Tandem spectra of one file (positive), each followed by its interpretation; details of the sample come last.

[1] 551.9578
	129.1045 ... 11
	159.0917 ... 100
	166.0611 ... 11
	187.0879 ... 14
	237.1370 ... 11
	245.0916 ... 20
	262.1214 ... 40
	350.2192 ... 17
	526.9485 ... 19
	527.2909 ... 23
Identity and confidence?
No annotation. tR 4.6 min.

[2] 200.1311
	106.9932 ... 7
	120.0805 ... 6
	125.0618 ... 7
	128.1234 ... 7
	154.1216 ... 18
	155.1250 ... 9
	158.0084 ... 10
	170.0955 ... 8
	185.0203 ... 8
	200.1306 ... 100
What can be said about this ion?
No confident match or formula. tR 4.6 min.

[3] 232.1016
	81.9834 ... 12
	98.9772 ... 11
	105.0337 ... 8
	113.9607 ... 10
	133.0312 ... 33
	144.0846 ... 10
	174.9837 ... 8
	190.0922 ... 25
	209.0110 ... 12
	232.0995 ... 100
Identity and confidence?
Best ion formula, uncertain: C10H18NO3S+. This scan alone may not settle the call. tR 4.7 min.

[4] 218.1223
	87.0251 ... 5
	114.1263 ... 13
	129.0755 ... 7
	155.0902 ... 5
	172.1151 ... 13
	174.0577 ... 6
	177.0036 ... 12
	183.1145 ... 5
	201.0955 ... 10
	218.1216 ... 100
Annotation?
Best ion formula, uncertain: C10H20NO2S+. The call may need more than this one scan. tR 4.7 min.

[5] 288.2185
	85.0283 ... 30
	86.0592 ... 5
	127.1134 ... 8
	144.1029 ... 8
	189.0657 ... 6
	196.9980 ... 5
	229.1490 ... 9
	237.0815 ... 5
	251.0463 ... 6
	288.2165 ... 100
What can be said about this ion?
Best ion formula, uncertain: C15H30NO4+. tR 5.2 min.

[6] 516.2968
	126.0228 ... 52 <C2H8NO3S+>
	336.2431 ... 15
	353.2509 ... 22
	354.2491 ... 15 <C16H36NO7+>
	478.2734 ... 19
	479.2634 ... 19
	480.2810 ... 100 <C26H42NO5S+ loss of 2 H2O>
	481.2823 ... 23
	496.2744 ... 50
	497.2753 ... 21
What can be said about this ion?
Ion C26H46NO7S+, likely [M+H]+ of C26H45NO7S; structure open. This scan alone may not settle the call. Estimated probability 0.82. tR 5.3 min.
Ranked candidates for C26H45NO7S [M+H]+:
  7% CC(CCC(=O)NCCS(=O)(=O)O)C1CCC2C3(O)CCC4CC(O)CCC4(C)C3CC(O)C12C
  3% Taurocholic acid, CC(CCC(=O)NCCS(=O)(=O)O)C1CCC2C3C(O)CC4CC(O)CCC4(C)C3CC(O)C12C
  90% something else

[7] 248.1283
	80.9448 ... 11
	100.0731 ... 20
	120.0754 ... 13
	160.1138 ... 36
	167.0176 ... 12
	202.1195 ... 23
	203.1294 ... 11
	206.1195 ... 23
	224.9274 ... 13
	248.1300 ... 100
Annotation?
Ion C14H18NO3+, likely [M+H]+ of C14H17NO3; structure open. tR 5.4 min.

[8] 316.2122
	80.0479 ... 9
	126.0237 ... 8
	144.0649 ... 65 <C6H10NO3+>
	149.0595 ... 29 <C9H9O2+>
	159.0898 ... 10
	191.0470 ... 9
	204.0874 ... 30 <C8H14NO5+>
	232.9688 ... 11
	270.2068 ... 10 <C15H28NO3+ loss of CH2O2>
	316.2127 ... 100 <precursor>
Which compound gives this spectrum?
Best ion formula, uncertain: C16H30NO5+. Estimated probability 0.65. tR 5.5 min.
Ranked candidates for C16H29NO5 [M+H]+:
  31% COC(=O)CCC(=O)OCCN1C(C)(C)CC(O)CC1(C)C
  6% 4-(decanoylamino)-5-methoxy-5-oxopentanoic acid, CCCCCCCCCC(=O)NC(CCC(=O)O)C(=O)OC
  63% something else

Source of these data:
Source: Mus musculus
Mass spectrometer: Bruker impact HD (Q-TOF)
Preparation in this study: Untargeted LC-MS/MS on a Bruker impact HD Q-TOF of extracts from maternal and fetal tissues, serum, urine, feces and cecal content.
Run details: material: fetal liver; time: embryonic day 17.5
Project: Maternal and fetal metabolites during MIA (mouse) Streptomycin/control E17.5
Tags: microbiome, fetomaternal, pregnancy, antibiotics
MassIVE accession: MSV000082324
